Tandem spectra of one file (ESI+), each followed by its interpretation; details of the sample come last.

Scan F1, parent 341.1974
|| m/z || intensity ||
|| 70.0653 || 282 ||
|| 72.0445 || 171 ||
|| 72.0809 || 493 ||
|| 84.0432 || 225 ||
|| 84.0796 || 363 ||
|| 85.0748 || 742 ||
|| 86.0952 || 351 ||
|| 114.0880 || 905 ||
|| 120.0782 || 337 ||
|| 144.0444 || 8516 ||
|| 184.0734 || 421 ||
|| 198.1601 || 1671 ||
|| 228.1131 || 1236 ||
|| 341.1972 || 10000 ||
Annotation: Ion formula probably C19H25N4O2+. tR 531 s.
Peaks: 72.0809 C4H10N+ | 84.0796 C5H10N+ | 85.0748 C4H9N2+ | 86.0952 C5H12N+ | 144.0444 C9H6NO+ | 228.1131 C15H16O2+• | 341.1972 precursor

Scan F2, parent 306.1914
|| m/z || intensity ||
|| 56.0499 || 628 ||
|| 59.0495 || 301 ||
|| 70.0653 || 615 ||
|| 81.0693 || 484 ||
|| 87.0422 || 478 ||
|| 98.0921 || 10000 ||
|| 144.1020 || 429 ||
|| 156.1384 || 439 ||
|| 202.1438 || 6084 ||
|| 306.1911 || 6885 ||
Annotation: Ion C14H28NO6+, likely [M+H]+ of C14H27NO6; structure open. tR 544 s.

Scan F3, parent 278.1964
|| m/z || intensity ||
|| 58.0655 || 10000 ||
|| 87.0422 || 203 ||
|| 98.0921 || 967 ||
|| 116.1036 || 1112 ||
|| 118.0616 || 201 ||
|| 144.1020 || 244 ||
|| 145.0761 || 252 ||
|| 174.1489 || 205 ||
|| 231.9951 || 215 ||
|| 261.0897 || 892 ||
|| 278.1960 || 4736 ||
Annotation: Ion formula probably C13H28NO5+. tR 545 s.
Peaks: 58.0655 C3H8N+ | 278.1960 precursor

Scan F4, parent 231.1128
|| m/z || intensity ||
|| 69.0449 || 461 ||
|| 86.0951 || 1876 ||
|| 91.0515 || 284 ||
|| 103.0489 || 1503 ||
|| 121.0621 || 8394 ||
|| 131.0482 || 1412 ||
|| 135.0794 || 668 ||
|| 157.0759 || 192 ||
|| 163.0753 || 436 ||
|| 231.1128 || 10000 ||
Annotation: The ion is C13H15N2O2+. This ion alone may not settle the call. tR 527 s.

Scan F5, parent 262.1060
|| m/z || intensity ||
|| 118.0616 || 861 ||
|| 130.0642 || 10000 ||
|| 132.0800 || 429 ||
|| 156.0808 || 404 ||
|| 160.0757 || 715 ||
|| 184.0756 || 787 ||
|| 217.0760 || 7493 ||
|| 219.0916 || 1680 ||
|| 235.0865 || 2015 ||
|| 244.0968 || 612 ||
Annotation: Neutral losses: C5H8O4 to 130.0642. Fragments with one fitting formula: 130.0642 C9H8N+. Commonly read as 130.0642 (indole methylene), though other structures fit. No formula scored well. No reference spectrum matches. tR 538 s.

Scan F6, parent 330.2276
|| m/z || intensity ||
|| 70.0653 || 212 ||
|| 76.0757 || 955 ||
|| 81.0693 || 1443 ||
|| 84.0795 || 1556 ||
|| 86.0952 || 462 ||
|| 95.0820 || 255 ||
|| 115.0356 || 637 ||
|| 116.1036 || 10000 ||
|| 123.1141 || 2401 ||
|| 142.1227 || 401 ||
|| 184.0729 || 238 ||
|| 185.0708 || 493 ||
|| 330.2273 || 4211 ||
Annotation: Fragments with one fitting formula: 81.0693 C6H9+, 76.0757 C3H10NO+. No formula scored well. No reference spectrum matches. tR 532 s.

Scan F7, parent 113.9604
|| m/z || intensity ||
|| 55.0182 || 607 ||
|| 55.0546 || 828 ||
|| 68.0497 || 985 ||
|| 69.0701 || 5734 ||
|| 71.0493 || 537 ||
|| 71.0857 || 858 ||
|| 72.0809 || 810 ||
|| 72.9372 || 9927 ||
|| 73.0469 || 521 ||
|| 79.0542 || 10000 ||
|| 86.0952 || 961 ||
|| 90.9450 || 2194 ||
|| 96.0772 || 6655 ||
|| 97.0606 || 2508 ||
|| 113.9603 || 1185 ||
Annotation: No formula scored well. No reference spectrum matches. tR 548 s.

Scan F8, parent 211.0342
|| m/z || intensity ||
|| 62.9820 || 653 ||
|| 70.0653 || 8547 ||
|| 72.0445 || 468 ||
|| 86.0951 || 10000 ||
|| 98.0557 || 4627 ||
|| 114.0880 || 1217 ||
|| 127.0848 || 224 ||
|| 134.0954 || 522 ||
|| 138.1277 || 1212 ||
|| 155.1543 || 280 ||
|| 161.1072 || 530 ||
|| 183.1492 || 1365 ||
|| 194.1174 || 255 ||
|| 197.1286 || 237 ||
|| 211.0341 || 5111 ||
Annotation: No formula scored well. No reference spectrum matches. tR 559 s.

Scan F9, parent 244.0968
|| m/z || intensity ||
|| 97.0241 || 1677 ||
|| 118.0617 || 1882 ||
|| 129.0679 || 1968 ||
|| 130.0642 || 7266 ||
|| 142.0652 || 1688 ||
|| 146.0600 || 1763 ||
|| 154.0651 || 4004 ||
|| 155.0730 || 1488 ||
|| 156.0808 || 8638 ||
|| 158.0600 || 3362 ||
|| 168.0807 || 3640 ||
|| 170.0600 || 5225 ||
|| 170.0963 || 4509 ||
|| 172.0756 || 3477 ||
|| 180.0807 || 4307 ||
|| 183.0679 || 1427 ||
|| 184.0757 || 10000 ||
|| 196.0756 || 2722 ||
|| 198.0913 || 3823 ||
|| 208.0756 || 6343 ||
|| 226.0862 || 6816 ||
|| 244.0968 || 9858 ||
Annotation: Neutral losses: H2O to 226.0862, 2 H2O to 208.0756, C2H4O2 to 184.0757, C2H2O3 to 170.0963. Fragments with one fitting formula: 130.0642 C9H8N+. Commonly read as 130.0642 (indole methylene), though other structures fit. No formula scored well. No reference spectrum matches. tR 540 s.

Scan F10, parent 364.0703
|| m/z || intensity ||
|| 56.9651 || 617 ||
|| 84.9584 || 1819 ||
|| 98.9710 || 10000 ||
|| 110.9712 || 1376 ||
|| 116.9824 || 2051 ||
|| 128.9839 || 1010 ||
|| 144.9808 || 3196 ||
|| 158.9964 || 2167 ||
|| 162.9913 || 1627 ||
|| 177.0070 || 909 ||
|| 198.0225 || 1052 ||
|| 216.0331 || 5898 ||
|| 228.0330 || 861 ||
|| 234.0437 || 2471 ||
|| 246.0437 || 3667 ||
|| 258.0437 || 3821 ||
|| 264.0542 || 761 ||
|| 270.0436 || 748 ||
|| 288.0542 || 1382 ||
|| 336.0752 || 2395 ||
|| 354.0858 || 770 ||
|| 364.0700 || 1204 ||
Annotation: Likely metal adduct ion. tR 539 s.

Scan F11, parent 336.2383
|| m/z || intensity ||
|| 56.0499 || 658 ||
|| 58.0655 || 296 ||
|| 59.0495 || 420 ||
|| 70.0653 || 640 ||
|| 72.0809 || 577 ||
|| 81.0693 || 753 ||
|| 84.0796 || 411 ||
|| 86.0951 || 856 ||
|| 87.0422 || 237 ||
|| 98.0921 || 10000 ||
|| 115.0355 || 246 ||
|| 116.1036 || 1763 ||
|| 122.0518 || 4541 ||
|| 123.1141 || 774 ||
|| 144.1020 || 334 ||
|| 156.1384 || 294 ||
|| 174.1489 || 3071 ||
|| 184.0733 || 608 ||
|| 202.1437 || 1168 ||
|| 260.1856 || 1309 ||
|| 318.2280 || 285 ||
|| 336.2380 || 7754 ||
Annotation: Fragments with one fitting formula: 81.0693 C6H9+, 72.0809 C4H10N+. No formula scored well. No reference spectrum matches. tR 556 s.

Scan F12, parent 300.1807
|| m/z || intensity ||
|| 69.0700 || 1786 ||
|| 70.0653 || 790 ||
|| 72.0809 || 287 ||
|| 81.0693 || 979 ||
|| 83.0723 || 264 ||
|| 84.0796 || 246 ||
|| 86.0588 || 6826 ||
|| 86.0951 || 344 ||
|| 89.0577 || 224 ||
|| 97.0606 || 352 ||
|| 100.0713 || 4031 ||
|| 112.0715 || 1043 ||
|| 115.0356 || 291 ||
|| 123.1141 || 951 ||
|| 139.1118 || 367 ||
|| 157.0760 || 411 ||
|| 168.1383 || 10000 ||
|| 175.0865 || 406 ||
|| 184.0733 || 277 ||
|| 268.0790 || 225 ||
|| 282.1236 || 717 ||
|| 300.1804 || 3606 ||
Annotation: Ion formula probably C15H26NO5+. A better scan would help confirm this. tR 535 s.
Peaks: 69.0700 C5H9+ | 70.0653 C4H8N+ | 81.0693 C6H9+ | 86.0588 C4H8NO+ | 168.1383 C10H18NO+ | 300.1804 precursor

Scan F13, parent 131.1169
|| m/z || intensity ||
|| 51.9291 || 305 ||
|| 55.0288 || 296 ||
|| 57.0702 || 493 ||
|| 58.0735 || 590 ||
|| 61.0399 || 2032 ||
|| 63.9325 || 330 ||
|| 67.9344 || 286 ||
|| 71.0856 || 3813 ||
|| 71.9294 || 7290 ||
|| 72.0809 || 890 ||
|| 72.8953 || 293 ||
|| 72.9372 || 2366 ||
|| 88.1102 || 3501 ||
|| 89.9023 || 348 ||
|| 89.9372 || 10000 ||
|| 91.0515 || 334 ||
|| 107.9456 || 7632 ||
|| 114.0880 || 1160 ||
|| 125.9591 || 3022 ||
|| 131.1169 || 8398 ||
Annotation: Neutral losses: HNCO to 88.1102. Fragments with one fitting formula: 72.0809 C4H10N+, 71.0856 C5H11+. No formula scored well. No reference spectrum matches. tR 543 s.

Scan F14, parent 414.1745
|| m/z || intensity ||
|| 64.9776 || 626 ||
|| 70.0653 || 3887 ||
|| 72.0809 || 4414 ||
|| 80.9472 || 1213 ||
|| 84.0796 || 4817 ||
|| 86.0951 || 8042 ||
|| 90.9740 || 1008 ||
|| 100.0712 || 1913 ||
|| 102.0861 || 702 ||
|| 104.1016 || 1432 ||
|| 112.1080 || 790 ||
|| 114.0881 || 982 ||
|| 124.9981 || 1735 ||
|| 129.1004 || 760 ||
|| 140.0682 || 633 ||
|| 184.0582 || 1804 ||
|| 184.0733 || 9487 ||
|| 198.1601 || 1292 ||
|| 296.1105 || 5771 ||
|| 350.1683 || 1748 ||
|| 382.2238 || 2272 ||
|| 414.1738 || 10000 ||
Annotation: Fragments with one fitting formula: 72.0809 C4H10N+. No formula scored well. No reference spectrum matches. tR 531 s.

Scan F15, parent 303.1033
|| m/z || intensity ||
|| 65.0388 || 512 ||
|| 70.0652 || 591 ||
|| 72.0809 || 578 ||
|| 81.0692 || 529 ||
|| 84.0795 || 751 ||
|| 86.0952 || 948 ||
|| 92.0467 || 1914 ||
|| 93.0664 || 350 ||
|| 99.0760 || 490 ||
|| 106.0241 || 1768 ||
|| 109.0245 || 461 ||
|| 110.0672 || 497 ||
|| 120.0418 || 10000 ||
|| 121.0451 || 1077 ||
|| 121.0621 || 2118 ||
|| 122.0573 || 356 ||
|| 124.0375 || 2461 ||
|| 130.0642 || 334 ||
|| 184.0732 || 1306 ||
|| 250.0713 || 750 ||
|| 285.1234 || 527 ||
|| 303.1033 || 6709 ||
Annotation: Fragments with one fitting formula: 81.0692 C6H9+, 72.0809 C4H10N+, 70.0652 C4H8N+. No formula scored well. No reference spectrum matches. tR 540 s.

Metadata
Sample origin: Caenorhabditis elegans
MS platform: Q Exactive HF
Study design: Comparative metabolomics of C. elegans mutants lacking lysosome-related organelles (glo-1) or carboxylesterases (cest genes) against wild type, to find which modular ascarosides and glucosides depend on them. Worm body (endo) and spent medium (exo) extracts were analysed.
Preparation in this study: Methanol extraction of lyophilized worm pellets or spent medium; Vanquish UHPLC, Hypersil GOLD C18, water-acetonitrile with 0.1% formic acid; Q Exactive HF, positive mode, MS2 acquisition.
Sample metadata: method: positive ion mode; genotype: cest-33 mutant; material: worm body (endo-metabolome)
Dataset: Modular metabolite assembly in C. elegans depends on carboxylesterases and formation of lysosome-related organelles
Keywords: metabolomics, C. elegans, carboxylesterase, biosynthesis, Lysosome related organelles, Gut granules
